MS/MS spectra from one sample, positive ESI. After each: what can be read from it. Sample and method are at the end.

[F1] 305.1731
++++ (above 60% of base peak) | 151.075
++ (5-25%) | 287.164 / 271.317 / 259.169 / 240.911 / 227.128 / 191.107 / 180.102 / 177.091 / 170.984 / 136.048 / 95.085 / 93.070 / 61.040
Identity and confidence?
Ion formula probably C18H25O4+. Confidence 0.78. It comes off at 5.0 min.
Fragment ions: m/z 287.164 C18H23O3+ | m/z 259.169 C17H23O2+ | m/z 227.128 C12H19O4+ | m/z 191.107 C12H15O2+ | m/z 177.091 C11H13O2+ | m/z 151.075 C9H11O2+ | m/z 95.085 C7H11+ | m/z 93.070 C7H9+

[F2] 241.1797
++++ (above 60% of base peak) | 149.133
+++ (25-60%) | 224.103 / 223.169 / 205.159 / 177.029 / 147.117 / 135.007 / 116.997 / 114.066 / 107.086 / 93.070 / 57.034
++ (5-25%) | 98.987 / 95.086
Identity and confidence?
Likely formula C14H24O3 ([M+H]+, ion C14H25O3+). Confidence 0.83. It comes off at 5.0 min.
Fragment ions: m/z 223.169 C14H23O2+ | m/z 205.159 C14H21O+ | m/z 149.133 C11H17+ | m/z 147.117 C11H15+ | m/z 107.086 C8H11+ | m/z 95.086 C7H11+ | m/z 93.070 C7H9+ | m/z 57.034 C3H5O+

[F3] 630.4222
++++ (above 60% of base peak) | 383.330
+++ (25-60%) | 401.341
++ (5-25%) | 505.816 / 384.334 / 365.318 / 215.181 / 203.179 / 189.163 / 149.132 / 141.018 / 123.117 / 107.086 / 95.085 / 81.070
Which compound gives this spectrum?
Likely formula C33H56O10 ([M+NH4]+, ion C33H60NO10+). It comes off at 5.1 min.

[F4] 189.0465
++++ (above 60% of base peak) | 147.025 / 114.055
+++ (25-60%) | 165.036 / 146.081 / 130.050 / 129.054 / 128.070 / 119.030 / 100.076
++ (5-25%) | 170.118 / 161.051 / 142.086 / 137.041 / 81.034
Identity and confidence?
Mass differences fit CO to 161.051. Small ions: 130.050 C5H8NO3+, 128.070 C6H10NO2+, 114.055 C5H8NO2+. No formula scored well. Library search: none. It comes off at 5.1 min.

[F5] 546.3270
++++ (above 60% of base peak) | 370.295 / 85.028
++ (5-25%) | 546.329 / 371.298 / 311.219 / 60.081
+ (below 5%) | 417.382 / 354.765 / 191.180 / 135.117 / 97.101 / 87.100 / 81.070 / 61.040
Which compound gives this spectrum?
Ion formula probably C27H48NO10+. Confidence 0.51. It comes off at 5.1 min.
Fragment ions: m/z 546.329 C27H48NO10+ (precursor) | m/z 370.295 C21H40NO4+ | m/z 191.180 C14H23+ | m/z 85.028 C4H5O2+ | m/z 60.081 C3H10N+

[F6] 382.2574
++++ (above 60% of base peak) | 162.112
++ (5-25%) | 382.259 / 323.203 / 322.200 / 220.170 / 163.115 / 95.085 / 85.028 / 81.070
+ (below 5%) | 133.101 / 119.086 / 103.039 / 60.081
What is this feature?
Likely formula C21H35NO5 ([M+H]+, ion C21H36NO5+). Confidence 0.71. It comes off at 5.1 min.
Fragment ions: m/z 382.259 C21H36NO5+ (precursor) | m/z 322.200 C18H28NO4+ | m/z 220.170 C14H22NO+ | m/z 162.112 C7H16NO3+ | m/z 133.101 C10H13+ | m/z 95.085 C7H11+ | m/z 85.028 C4H5O2+ | m/z 81.070 C6H9+

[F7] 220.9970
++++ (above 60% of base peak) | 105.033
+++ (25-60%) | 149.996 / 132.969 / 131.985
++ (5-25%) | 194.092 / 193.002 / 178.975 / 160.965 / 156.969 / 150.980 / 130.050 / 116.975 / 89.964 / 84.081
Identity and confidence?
Reads as iron adduct ion (FeC3H9N4O4+). Confidence 0.84. It comes off at 5.2 min.

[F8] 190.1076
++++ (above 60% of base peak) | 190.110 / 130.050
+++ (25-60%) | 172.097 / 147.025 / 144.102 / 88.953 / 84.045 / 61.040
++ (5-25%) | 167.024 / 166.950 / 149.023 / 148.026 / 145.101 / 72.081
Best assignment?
Mass differences fit H2O to 172.097, CH2O2 to 144.102. Small ions: 144.102 C7H14NO2+, 130.050 C5H8NO3+, 84.045 C4H6NO+, 72.081 C4H10N+. Commonly read as 84.045 (glutamate or glutamine fragment), though other structures fit. No formula scored well. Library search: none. It comes off at 5.2 min.

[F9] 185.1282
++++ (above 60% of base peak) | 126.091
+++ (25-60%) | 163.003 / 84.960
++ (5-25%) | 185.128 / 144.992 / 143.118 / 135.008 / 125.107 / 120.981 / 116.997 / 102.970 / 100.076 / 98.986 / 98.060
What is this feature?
Likely formula C9H16N2O2 ([M+H]+, ion C9H17N2O2+). It comes off at 5.2 min.

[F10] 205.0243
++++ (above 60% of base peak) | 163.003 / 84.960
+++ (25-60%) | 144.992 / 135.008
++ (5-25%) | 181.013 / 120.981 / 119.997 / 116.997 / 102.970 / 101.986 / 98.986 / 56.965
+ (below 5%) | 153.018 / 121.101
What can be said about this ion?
Reads as calcium adduct ion (CaC3H9N4O4+). Confidence 0.82. It comes off at 5.2 min.

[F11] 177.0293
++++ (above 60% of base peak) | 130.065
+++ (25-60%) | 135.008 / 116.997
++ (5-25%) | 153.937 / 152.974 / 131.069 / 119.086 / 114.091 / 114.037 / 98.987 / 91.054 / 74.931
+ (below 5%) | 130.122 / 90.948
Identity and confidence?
No formula scored well. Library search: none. It comes off at 5.3 min.

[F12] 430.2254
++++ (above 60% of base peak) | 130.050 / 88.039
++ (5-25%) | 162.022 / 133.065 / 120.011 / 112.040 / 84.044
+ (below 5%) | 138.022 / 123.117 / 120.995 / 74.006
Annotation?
Tentative formulas, best first: C21H36NO6S+, score 0.78. If C21H36NO6S+: main product ions: 162.022 C5H8NO3S+, 133.065 C9H9O+, 130.050 C5H8NO3+, 120.011 C3H6NO2S+, 112.040 C5H6NO2+, 88.039 C3H6NO2+, 84.044 C4H6NO+. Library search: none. It comes off at 5.3 min.

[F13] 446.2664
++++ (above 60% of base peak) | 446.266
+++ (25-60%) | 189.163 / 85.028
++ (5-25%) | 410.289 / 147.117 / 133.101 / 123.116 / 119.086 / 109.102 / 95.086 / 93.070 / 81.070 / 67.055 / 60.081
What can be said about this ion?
Tentative formulas, best first: C22H41NO6P+, score 0.53; C29H36NO3+, score 0.10. The first would be C22H40NO6P as [M+H]+. If C22H41NO6P+: fragments: 189.163 C14H21+, 147.117 C11H15+, 133.101 C10H13+, 123.116 C9H15+, 119.086 C9H11+, 109.102 C8H13+, 95.086 C7H11+, 93.070 C7H9+, 85.028 C4H5O2+, 81.070 C6H9+, 67.055 C5H7+, 60.081 C3H10N+. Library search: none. It comes off at 5.3 min.

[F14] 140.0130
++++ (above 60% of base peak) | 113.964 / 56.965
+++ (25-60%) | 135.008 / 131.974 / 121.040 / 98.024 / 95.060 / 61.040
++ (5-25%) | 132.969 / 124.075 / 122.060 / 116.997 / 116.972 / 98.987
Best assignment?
No formula scored well. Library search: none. It comes off at 5.4 min.

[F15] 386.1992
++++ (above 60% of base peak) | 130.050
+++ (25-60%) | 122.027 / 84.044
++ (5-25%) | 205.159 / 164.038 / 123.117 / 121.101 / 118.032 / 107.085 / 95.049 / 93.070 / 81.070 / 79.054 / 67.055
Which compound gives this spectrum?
Likely formula C19H31NO5S ([M+H]+, ion C19H32NO5S+). Likely class: Carboxylic acids and derivatives. Confidence 0.81. It comes off at 5.5 min.
Fragment ions: m/z 205.159 C14H21O+ | m/z 164.038 C5H10NO3S+ | m/z 130.050 C5H8NO3+ | m/z 123.117 C9H15+ | m/z 122.027 C3H8NO2S+ | m/z 121.101 C9H13+ | m/z 118.032 C4H8NOS+ | m/z 107.085 C8H11+ | m/z 95.049 C6H7O+ | m/z 93.070 C7H9+ | m/z 84.044 C4H6NO+ | m/z 81.070 C6H9+ | m/z 79.054 C6H7+ | m/z 67.055 C5H7+

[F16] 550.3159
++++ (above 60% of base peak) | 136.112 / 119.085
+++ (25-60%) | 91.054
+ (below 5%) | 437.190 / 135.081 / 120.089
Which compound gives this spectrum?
Tentative formulas, best first: C33H44NO6+, score 0.66. If C33H44NO6+: peaks explained: 136.112 C9H14N+, 119.085 C9H11+, 91.054 C7H7+. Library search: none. It comes off at 5.5 min.

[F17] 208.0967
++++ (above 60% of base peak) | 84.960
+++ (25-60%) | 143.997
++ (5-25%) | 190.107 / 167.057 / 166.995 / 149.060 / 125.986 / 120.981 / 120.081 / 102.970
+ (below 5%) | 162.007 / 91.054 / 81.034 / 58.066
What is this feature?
Reads as calcium adduct ion (CaC5H18N3O3+). Confidence 0.60. It comes off at 5.5 min.

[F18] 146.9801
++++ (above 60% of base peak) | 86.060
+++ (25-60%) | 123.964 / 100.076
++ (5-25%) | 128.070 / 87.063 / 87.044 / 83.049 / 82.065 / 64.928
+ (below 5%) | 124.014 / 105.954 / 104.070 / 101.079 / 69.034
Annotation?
No formula scored well. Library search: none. It comes off at 5.6 min.

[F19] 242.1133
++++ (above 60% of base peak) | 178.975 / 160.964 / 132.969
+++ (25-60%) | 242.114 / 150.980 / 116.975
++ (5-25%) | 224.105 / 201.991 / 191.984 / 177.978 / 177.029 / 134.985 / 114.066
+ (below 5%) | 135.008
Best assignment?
Likely inorganic or metal-containing ion. Confidence 0.80. It comes off at 5.6 min.

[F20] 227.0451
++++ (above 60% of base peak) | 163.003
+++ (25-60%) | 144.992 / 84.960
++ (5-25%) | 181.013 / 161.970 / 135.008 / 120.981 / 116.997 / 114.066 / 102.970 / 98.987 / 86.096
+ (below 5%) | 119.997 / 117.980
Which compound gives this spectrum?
No formula scored well. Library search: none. It comes off at 5.7 min.

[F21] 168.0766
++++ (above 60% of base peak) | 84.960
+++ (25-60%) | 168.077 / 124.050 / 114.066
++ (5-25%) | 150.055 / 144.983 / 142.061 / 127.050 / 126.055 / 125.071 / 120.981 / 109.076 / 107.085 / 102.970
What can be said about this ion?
Ion formula probably C7H10N3O2+. It comes off at 5.7 min.

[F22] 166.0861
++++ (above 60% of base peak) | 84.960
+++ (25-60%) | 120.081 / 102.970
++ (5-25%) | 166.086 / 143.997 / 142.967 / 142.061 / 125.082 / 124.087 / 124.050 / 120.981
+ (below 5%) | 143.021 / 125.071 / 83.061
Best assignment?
Likely Phenylalanine, NC(Cc1ccccc1)C(=O)O (C9H11NO2, [M+H]+). Some main peaks are unassigned, so the spectrum may be mixed. It comes off at 5.9 min.

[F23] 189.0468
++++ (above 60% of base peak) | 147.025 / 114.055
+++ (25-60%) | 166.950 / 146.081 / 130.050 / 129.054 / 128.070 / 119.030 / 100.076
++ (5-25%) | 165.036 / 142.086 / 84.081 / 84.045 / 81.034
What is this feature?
Small ions: 130.050 C5H8NO3+, 129.054 C6H9O3+, 128.070 C6H10NO2+, 114.055 C5H8NO2+. No formula scored well. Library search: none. It comes off at 5.9 min.

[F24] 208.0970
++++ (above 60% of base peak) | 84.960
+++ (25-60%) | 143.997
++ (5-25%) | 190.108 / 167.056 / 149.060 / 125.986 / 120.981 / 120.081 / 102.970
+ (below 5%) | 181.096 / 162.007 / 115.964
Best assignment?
Reads as calcium adduct ion (CaC5H18N3O3+). Confidence 0.60. It comes off at 6.0 min.

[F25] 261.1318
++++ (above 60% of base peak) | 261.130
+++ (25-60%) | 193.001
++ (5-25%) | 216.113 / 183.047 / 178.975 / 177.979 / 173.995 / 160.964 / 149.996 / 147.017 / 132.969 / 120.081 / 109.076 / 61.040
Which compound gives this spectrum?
Small ions: 120.081 C8H10N+, 109.076 C6H9N2+. Commonly read as 120.081 (phenylalanine immonium), though other structures fit. No formula scored well. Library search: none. It comes off at 6.0 min.

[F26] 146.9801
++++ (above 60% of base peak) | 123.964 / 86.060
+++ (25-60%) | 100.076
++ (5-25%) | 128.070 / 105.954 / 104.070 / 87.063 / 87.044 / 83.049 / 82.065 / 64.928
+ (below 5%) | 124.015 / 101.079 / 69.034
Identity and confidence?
No formula scored well. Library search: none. It comes off at 6.1 min.

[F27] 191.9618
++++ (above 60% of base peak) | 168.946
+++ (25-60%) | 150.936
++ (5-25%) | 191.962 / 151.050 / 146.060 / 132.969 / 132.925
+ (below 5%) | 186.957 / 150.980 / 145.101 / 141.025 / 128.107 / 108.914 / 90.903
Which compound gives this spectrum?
Reads as iron adduct ion (FeC3H7N3OCl+). Confidence 0.85. It comes off at 6.2 min.

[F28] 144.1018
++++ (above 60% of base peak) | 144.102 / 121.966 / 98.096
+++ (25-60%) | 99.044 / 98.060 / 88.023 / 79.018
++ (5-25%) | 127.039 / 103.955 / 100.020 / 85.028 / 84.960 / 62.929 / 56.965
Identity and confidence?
The ion is C7H14NO2+. Confidence 0.95. It comes off at 6.3 min.
Fragment ions: m/z 144.102 C7H14NO2+ (precursor) | m/z 99.044 C5H7O2+ | m/z 98.096 C6H12N+ | m/z 98.060 C5H8NO+ | m/z 85.028 C4H5O2+ | m/z 79.018 C5H3O+

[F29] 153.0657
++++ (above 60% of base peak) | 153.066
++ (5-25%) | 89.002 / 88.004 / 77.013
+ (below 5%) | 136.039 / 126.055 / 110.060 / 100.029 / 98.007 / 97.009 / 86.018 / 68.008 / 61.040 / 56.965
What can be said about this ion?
Likely N1-Methyl-2-pyridone-5-carboxamide, Cn1cc(C(N)=O)ccc1=O (C7H8N2O2, [M+H]+). It comes off at 6.4 min.

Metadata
Species: Homo sapiens
Mass spectrometer: Q Exactive
Study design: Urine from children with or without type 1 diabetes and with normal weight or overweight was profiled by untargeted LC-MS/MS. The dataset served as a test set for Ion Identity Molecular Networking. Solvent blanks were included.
Material: urine
Method: C18 RP-UHPLC, positive mode, Q Exactive
Clinical group: no diabetes, overweight
Study: IIN - Seed Urine Data
MassIVE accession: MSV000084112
